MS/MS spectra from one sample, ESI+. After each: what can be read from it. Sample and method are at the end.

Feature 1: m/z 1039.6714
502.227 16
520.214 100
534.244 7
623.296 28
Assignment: Ion formula probably C52H101N2O14P2+. This scan alone may not settle the call. Much of the strong signal is not assigned to this ion. RT = 6.9 min

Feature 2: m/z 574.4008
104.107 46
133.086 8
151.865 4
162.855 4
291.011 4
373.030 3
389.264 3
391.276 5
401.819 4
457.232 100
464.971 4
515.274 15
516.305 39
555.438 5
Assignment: Small ions: 133.086 C6H13O3+, 104.107 C5H14NO+. Often a marker: 104.107 (choline); isomers are possible. RT = 6.4 min

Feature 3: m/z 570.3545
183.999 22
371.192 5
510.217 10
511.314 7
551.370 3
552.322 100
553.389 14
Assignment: Ion formula C30H53NO7P+; adduct and structure open. Class: Glycerophospholipids. This scan alone may not settle the call. Confidence 0.91. RT = 7.0 min.
Annotated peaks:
- 183.999 C3H7NO6P+
- 552.322 C30H49O7P+•

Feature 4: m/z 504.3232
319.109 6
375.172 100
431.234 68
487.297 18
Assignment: Ion formula probably C29H47NO4P+. Confidence 0.59. RT = 6.2 min.
Annotated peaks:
- 319.109 C17H20O4P+ loss of C12H27N
- 375.172 C21H28O4P+ loss of C8H19N
- 431.234 C25H36O4P+ loss of C4H11N
- 487.297 C29H44O4P+ loss of NH3
Structure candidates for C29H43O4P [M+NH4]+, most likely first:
- CC(C)(C)c1cc2c(c(C(C)(C)C)c1)OP(=O)(O)Oc1c(cc(C(C)(C)C)cc1C(C)(C)C)C2, p=0.47
- other, p=0.53

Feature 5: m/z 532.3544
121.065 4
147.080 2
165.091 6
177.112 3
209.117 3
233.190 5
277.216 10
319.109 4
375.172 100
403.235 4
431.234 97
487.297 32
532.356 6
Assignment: Formula candidates: C31H51NO4P+ 0.22. Losses from the precursor: C2H7N to 487.297. Small ions: 165.091 C10H13O2+. RT = 6.0 min

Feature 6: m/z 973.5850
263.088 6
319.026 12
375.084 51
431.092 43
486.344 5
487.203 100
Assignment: Ion formula probably C58H87O8P2+. This scan alone may not settle the call. Confidence 0.82. RT = 6.0 min.
Annotated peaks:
- 431.092 C28H15O5+
Structure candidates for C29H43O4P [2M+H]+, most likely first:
- CC(C)(C)c1cc2c(c(C(C)(C)C)c1)OP(=O)(O)Oc1c(cc(C(C)(C)C)cc1C(C)(C)C)C2, p=0.30
- other, p=0.70

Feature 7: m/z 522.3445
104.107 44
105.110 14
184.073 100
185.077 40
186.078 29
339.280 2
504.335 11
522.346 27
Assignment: Probably LPC 18:2, C26H50NO7P, as [M+H]+. What was isolated is the M+2 isotope of that ion. Confidence 0.72. RT = 6.8 min

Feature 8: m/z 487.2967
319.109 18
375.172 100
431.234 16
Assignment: [M+H]+ of C29H43O4P; best candidate, uncertain: CC(C)(C)c1cc2c(c(C(C)(C)C)c1)OP(=O)(O)Oc1c(cc(C(C)(C)C)cc1C(C)(C)C)C2. Class: Organic phosphoric acids and derivatives. Confidence 0.53. RT = 6.2 min.
Annotated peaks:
- 319.109 C17H20O4P+ loss of C12H24
- 375.172 C21H28O4P+ loss of C8H16
- 431.234 C25H36O4P+ loss of C4H8
Structure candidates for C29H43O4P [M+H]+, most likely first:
- CC(C)(C)c1cc2c(c(C(C)(C)C)c1)OP(=O)(O)Oc1c(cc(C(C)(C)C)cc1C(C)(C)C)C2, p=0.53
- CC(C)(C)c1ccc2c(C(C)(C)C)c1Cc1c(C(C)(C)C)ccc(c1C(C)(C)C)OP(=O)(O)O2, p=0.04
- COP1(=O)Oc2c(cc(C(C)(C)C)cc2C(C)(C)C)-c2cc(C(C)(C)C)cc(C(C)(C)C)c2O1, p=0.04
- CC(C)(C)c1cc2c(c(C(C)(C)C)c1)Cc1c(cc(C(C)(C)C)cc1C(C)(C)C)OP(=O)(O)O2, p=0.04
- other, p=0.35

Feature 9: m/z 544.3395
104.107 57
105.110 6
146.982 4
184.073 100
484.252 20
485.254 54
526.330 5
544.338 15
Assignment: Probably LPC 20:4, C28H50NO7P, as [M+H]+. Confidence 0.75. RT = 6.9 min.
Annotated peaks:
- 104.107 C5H14NO+
- 184.073 C5H15NO4P+
- 526.330 C28H49NO6P+ loss of H2O
- 544.338 precursor

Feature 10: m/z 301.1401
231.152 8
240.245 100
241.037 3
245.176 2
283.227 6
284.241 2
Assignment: Ion formula C16H22NaO4+; adduct and structure open. Another ion of the same compound would help confirm this. RT = 6.2 min

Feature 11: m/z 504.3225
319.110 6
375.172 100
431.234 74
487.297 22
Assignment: Ion formula probably C29H47NO4P+. Confidence 0.59. RT = 6.1 min.
Annotated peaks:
- 319.110 C17H20O4P+ loss of C12H27N
- 375.172 C21H28O4P+ loss of C8H19N
- 431.234 C25H36O4P+ loss of C4H11N
- 487.297 C29H44O4P+ loss of NH3
Structure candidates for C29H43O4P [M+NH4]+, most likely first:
- CC(C)(C)c1cc2c(c(C(C)(C)C)c1)OP(=O)(O)Oc1c(cc(C(C)(C)C)cc1C(C)(C)C)C2, p=0.47
- other, p=0.53

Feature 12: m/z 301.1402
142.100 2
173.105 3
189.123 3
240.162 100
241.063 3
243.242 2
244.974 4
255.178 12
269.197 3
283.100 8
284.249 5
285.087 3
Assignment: Ion formula C16H22NaO4+; adduct and structure open. Another ion of the same compound would help confirm this. RT = 6.6 min

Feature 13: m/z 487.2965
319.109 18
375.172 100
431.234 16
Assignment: [M+H]+ of C29H43O4P; best candidate, uncertain: CC(C)(C)c1cc2c(c(C(C)(C)C)c1)OP(=O)(O)Oc1c(cc(C(C)(C)C)cc1C(C)(C)C)C2. Class: Organic phosphoric acids and derivatives. Confidence 0.54. RT = 6.4 min.
Annotated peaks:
- 319.109 C17H20O4P+ loss of C12H24
- 375.172 C21H28O4P+ loss of C8H16
- 431.234 C25H36O4P+ loss of C4H8
Structure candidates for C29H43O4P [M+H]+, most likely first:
- CC(C)(C)c1cc2c(c(C(C)(C)C)c1)OP(=O)(O)Oc1c(cc(C(C)(C)C)cc1C(C)(C)C)C2, p=0.54
- CC(C)(C)c1ccc2c(C(C)(C)C)c1Cc1c(C(C)(C)C)ccc(c1C(C)(C)C)OP(=O)(O)O2, p=0.04
- COP1(=O)Oc2c(cc(C(C)(C)C)cc2C(C)(C)C)-c2cc(C(C)(C)C)cc(C(C)(C)C)c2O1, p=0.04
- CC(C)(C)c1cc2c(c(C(C)(C)C)c1)Cc1c(cc(C(C)(C)C)cc1C(C)(C)C)OP(=O)(O)O2, p=0.04
- other, p=0.34

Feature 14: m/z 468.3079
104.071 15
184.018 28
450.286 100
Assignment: Ion formula probably C22H47NO7P+. This scan alone may not settle the call. Much of the strong signal is not assigned to this ion. RT = 6.2 min

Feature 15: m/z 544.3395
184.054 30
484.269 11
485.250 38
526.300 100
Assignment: Ion formula C28H51NO7P+; adduct and structure open. This scan alone may not settle the call. Much of the strong signal is not assigned to this ion. RT = 6.9 min

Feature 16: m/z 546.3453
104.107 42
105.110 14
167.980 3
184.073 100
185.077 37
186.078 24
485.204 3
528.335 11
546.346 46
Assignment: Ion formula probably C28H51NO7P+. What was isolated is the M+2 isotope of that ion. Confidence 0.59. RT = 6.7 min

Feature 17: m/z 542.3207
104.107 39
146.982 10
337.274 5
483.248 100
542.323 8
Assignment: Ion C26H50NNaO7P+, likely [M+Na]+ of C26H50NO7P; structure open. Class: Glycerophospholipids. Confidence 0.97. RT = 7.0 min.
Annotated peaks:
- 104.107 C5H14NO+
- 146.982 C2H5NaO4P+
- 337.274 C21H37O3+
- 483.248 C23H41NaO7P+ loss of C3H9N
- 542.323 precursor

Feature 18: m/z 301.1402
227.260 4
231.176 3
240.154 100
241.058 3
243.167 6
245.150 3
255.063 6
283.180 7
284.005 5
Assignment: Ion formula probably C16H22NaO4+. This scan alone may not settle the call. RT = 6.8 min

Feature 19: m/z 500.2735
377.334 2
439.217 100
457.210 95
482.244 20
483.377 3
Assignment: Ion formula C23H44NNaO7P+; adduct and structure open. This scan alone may not settle the call. Much of the strong signal is not assigned to this ion. RT = 7.1 min

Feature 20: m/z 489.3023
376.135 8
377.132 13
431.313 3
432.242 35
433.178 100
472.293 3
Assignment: Ion formula probably C29H44O4P+. What was isolated is the M+2 isotope of that ion. RT = 6.0 min

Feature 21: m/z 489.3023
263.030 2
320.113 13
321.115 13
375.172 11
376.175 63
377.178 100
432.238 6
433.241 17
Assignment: Ion formula probably C29H44O4P+. What was isolated is the M+2 isotope of that ion. RT = 6.0 min

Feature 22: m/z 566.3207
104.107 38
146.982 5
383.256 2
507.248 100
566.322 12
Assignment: Probably LPC 20:4, C28H50NO7P, as [M+Na]+. Confidence 0.89. RT = 6.7 min.
Annotated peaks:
- 104.107 C5H14NO+
- 146.982 C2H5NaO4P+
- 507.248 C25H41NaO7P+ loss of C3H9N
- 566.322 precursor

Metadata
Organism: Homo sapiens
Acquired on: LTQ Velos ETD
Study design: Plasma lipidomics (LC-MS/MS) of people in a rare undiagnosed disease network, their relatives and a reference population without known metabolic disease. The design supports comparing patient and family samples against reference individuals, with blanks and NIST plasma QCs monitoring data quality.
Run details: material: blood plasma; method: LC-MS/MS lipidomics positive mode; clinical group: undiagnosed disease network participant (proband or relative)
Dataset: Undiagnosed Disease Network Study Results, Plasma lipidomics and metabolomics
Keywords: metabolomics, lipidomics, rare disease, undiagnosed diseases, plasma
